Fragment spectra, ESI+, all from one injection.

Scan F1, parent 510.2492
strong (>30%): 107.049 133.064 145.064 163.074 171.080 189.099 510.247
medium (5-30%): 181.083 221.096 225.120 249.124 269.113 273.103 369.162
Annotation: Tentative composition C29H36NO7+. Estimated probability 0.51. Retention 5.6 min.
Peaks:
- 107.049 C7H7O+
- 133.064 C9H9O+
- 145.064 C10H9O+
- 163.074 C10H11O2+
- 171.080 C12H11O+
- 221.096 C16H13O+
- 510.247 precursor

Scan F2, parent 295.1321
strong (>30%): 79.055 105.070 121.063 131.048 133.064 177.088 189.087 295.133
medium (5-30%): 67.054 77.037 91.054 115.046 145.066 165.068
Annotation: Tentative composition C19H19O3+. Much of the strong signal is not assigned to this ion. Retention 5.6 min.

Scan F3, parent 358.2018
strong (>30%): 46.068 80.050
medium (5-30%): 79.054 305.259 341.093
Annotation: Tentative composition C21H28NO4+. Much of the strong signal is not assigned to this ion. Retention 5.6 min.

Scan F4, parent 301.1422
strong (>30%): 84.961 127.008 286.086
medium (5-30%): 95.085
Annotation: Tentative composition C16H22NaO4+. This scan alone may not settle the call. Retention 5.6 min.

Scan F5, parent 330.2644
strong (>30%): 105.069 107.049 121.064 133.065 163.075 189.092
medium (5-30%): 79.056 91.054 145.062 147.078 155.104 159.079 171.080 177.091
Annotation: Tentative composition C18H36NO4+. Estimated probability 0.77. Retention 5.6 min.
Peaks:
- 91.054 C7H7+
- 105.069 C8H9+
- 107.049 C7H7O+
- 121.064 C8H9O+
- 133.065 C9H9O+
- 163.075 C10H11O2+
- 177.091 C11H13O2+

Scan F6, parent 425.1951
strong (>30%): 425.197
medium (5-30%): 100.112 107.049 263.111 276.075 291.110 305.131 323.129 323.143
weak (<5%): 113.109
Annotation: Ion formula C25H29O6+; adduct and structure open. This scan alone may not settle the call. Retention 5.6 min.

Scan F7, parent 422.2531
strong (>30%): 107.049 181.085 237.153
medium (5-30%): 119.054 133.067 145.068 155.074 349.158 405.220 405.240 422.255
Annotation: Likely formula C23H32O6 ([M+NH4]+, ion C23H36NO6+). This scan alone may not settle the call. Estimated probability 0.88. Retention 5.7 min.
Peaks:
- 107.049 C7H7O+
- 181.085 C10H13O3+
- 422.255 precursor

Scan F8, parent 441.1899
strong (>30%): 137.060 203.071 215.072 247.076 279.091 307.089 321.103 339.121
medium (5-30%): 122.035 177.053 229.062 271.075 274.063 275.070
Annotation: Tentative composition C25H29O7+. This scan alone may not settle the call. Retention 5.7 min.

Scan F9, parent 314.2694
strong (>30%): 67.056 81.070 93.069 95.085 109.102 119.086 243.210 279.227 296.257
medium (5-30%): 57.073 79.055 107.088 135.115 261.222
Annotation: Ion formula C18H36NO3+; adduct and structure open. Estimated probability 1.00. Retention 5.7 min.
Peaks:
- 67.056 C5H7+
- 79.055 C6H7+
- 81.070 C6H9+
- 93.069 C7H9+
- 95.085 C7H11+
- 109.102 C8H13+
- 119.086 C9H11+
- 243.210 C18H27+
- 261.222 C18H29O+
- 296.257 C18H34NO2+

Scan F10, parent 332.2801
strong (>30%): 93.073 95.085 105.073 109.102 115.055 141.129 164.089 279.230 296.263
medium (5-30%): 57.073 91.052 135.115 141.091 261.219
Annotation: Likely formula C18H34O4 ([M+NH4]+, ion C18H38NO4+). Retention 5.7 min.

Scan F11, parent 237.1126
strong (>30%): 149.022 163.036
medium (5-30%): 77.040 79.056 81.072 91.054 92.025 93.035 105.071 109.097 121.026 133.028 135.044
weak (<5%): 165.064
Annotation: Losses from the precursor: C6H10O4 to 91.054. Fragments with one fitting formula: 105.071 C8H9+, 91.054 C7H7+. Possible markers: 91.054 (benzyl or tropylium). Retention 5.7 min.

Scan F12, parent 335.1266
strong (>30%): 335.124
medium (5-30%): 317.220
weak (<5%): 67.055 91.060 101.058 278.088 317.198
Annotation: Tentative composition C19H20NaO4+. This ion alone may not settle the call. Retention 5.7 min.

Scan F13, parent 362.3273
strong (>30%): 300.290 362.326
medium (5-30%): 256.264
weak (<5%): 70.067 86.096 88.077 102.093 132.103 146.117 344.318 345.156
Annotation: [M+H]+ of C20H43NO4; a weak lead is CCCCCCCCCCCCN(CCOCCO)CCOCCO or something close to it. Class: Organonitrogen compounds. Estimated probability 0.55. Retention 5.7 min.
Peaks:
- 86.096 C5H12N+
- 88.077 C4H10NO+
- 102.093 C5H12NO+
- 132.103 C6H14NO2+
- 146.117 C7H16NO2+
- 256.264 C16H34NO+
- 300.290 C18H38NO2+
- 344.318 C20H42NO3+
- 362.326 precursor
Candidates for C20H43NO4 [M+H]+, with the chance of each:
- CCCCCCCCCCCCN(CCOCCO)CCOCCO, p=55%
- something else, p=45%

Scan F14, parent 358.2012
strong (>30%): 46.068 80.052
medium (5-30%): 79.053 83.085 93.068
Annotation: Tentative composition C21H28NO4+. Much of the strong signal is not assigned to this ion. Retention 5.8 min.

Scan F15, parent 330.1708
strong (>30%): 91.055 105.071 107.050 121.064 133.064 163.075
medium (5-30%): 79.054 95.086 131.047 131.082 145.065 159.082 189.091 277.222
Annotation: [M+NH4]+ of C19H20O4; a weak lead is c1cc(OCC2CO2)ccc1Cc1ccc(OCC2CO2)cc1 or something close to it. Class: Benzene and substituted derivatives. Estimated probability 0.55. Retention 5.9 min.
Peaks:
- 79.054 C6H7+
- 91.055 C7H7+
- 95.086 C7H11+
- 105.071 C8H9+
- 107.050 C7H7O+
- 121.064 C8H9O+
- 133.064 C9H9O+
- 145.065 C10H9O+
- 159.082 C11H11O+
- 163.075 C10H11O2+
- 189.091 C12H13O2+
Candidates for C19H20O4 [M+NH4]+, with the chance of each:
- c1cc(OCC2CO2)ccc1Cc1ccc(OCC2CO2)cc1, p=30%
- c1ccc(OCC2CO2)c(Cc2ccccc2OCC2CO2)c1, p=12%
- c1ccc(OCC2CO2)c(Cc2ccc(OCC3CO3)cc2)c1, p=7%
- something else, p=51%

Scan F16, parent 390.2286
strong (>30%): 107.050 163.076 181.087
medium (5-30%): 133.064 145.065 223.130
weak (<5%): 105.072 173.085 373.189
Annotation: Likely formula C22H28O5 ([M+NH4]+, ion C22H32NO5+). Estimated probability 0.89. Retention 5.9 min.
Peaks:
- 107.050 C7H7O+
- 133.064 C9H9O+
- 145.065 C10H9O+
- 163.076 C10H11O2+
- 181.087 C10H13O3+
Candidates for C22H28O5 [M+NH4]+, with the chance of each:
- CC(C)OCC(O)COc1ccc(Cc2ccc(OCC3CO3)cc2)cc1 (in silico), p=16%
- something else, p=84%

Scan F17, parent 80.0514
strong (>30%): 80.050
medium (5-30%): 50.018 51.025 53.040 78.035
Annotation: Ion formula C5H6N+; adduct and structure open. Retention 5.9 min.

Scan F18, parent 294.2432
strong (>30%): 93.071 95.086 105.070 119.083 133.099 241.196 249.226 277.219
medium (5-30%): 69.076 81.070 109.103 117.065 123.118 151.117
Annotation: Ion formula C18H32NO2+; adduct and structure open. Estimated probability 0.96. Retention 5.9 min.
Peaks:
- 81.070 C6H9+
- 93.071 C7H9+
- 95.086 C7H11+
- 105.070 C8H9+
- 109.103 C8H13+
- 123.118 C9H15+
- 241.196 C18H25+

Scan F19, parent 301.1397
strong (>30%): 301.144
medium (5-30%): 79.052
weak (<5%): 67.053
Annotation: Tentative composition C16H22NaO4+. This scan alone may not settle the call. Estimated probability 0.77. Retention 5.9 min.

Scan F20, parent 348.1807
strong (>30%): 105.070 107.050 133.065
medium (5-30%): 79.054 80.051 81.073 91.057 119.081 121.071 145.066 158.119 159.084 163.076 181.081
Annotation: Likely formula C19H22O5 ([M+NH4]+, ion C19H26NO5+). Estimated probability 0.72. Retention 5.9 min.
Peaks:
- 79.054 C6H7+
- 105.070 C8H9+
- 107.050 C7H7O+
- 133.065 C9H9O+
- 145.066 C10H9O+
- 163.076 C10H11O2+
Candidates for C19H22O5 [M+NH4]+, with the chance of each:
- OCC(O)COc1ccc(Cc2ccc(OCC3CO3)cc2)cc1, p=9%
- OCC(O)COc1ccccc1Cc1ccccc1OCC1CO1, p=6%
- OCC(O)COc1ccccc1Cc1ccc(OCC2CO2)cc1, p=5%
- something else, p=80%

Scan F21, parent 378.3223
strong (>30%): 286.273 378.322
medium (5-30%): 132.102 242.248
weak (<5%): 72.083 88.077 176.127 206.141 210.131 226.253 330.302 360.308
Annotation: Likely formula C20H44NO5 ([M]+, ion C20H44NO5+). Estimated probability 0.80. Retention 5.9 min.
Peaks:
- 132.102 C6H14NO2+
- 176.127 C8H18NO3+
- 226.253 C15H32N+
- 242.248 C15H32NO+
- 286.273 C17H36NO2+
- 330.302 C19H40NO3+
- 360.308 C20H42NO4+
- 378.322 precursor
Candidates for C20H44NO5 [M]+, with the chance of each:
- CCCCCCCCCCCC[N+](CCO)(CC(O)CO)CC(O)CO (in silico), p=16%
- something else, p=84%

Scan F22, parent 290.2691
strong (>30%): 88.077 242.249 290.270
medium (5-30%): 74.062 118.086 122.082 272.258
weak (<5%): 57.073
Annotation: Tentative composition C16H36NO3+. Estimated probability 0.50. Retention 5.9 min.
Peaks:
- 74.062 C3H8NO+
- 88.077 C4H10NO+
- 118.086 C5H12NO2+
- 122.082 C4H12NO3+
- 242.249 C15H32NO+
- 272.258 C16H34NO2+
- 290.270 precursor
Candidates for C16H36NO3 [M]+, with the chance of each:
- dodecyl-hydroxy-bis(2-hydroxyethyl)azanium, CCCCCCCCCCCC[N+](O)(CCO)CCO, p=43%
- something else, p=57%

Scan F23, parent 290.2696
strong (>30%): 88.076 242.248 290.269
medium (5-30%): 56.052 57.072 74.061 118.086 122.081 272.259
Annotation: Likely formula C16H35NO3 ([M+H]+, ion C16H36NO3+). Class: Organonitrogen compounds. This scan alone may not settle the call. Estimated probability 0.82. Retention 5.9 min.
Peaks:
- 74.061 C3H8NO+
- 88.076 C4H10NO+
- 118.086 C5H12NO2+
- 122.081 C4H12NO3+
- 242.248 C15H32NO+
- 272.259 C16H34NO2+
- 290.269 precursor
Candidates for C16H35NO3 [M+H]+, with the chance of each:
- N,N-bis(2-hydroxyethyl)dodecan-1-amine oxide, CCCCCCCCCCCC[N+]([O-])(CCO)CCO, p=44%
- something else, p=56%

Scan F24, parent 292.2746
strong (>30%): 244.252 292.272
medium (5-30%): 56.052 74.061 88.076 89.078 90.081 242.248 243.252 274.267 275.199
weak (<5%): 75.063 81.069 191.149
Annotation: Fragments with one fitting formula: 88.076 C4H10NO+, 74.061 C3H8NO+. Retention 5.9 min.

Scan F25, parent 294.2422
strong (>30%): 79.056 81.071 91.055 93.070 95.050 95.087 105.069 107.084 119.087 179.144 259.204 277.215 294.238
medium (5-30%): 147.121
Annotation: Losses from the precursor: NH3 to 277.215, H2O + NH3 to 259.204. Candidate ion formulas, none certain: C18H32NO2+ 0.89. If C18H32NO2+: fragment formulas: 277.215 C18H29O2+, 259.204 C18H27O+, 179.144 C12H19O+, 119.087 C9H11+, 105.069 C8H9+, 95.087 C7H11+, 95.050 C6H7O+, 93.070 C7H9+, 91.055 C7H7+, 81.071 C6H9+, 79.056 C6H7+. Retention 5.9 min.

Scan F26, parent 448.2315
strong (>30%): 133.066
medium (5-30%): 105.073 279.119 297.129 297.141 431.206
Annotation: Likely formula C24H30O7 ([M+NH4]+, ion C24H34NO7+). This scan alone may not settle the call. Estimated probability 0.82. Retention 5.9 min.
Peaks:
- 133.066 C9H9O+
- 431.206 C24H31O7+

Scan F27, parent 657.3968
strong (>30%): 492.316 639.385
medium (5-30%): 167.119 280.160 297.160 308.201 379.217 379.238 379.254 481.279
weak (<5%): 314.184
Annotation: Losses from the precursor: H2O to 639.385. Retention 5.9 min.

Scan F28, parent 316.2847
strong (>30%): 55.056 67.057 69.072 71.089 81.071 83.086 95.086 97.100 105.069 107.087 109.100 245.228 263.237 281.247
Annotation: Likely formula C18H34O3 ([M+NH4]+, ion C18H38NO3+). Estimated probability 0.76. Retention 6.0 min.
Peaks:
- 55.056 C4H7+
- 81.071 C6H9+
- 83.086 C6H11+
- 95.086 C7H11+
- 97.100 C7H13+
- 105.069 C8H9+
- 107.087 C8H11+
- 109.100 C8H13+
- 245.228 C18H29+
- 263.237 C18H31O+
- 281.247 C18H33O2+
Candidates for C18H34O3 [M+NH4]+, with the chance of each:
- FA 18:1+1O, CCCCCCCCC1OC1CCCCCCCC(=O)O, p=30%
- 10-Oxooctadecanoic acid, CCCCCCCCC(=O)CCCCCCCCC(=O)O, p=9%
- something else, p=61%

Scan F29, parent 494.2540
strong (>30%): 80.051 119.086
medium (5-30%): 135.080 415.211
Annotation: Fragments with one fitting formula: 119.086 C9H11+, 80.051 C5H6N+. Candidate ion formulas, none certain: C29H36NO6+ 0.34. Retention 6.0 min.

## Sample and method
Source given for the study: unidentified soil organisms
Acquired on: TripleTOF 5600
Run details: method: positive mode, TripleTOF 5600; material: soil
Project: Nitrogen deposition soil samples
Accession: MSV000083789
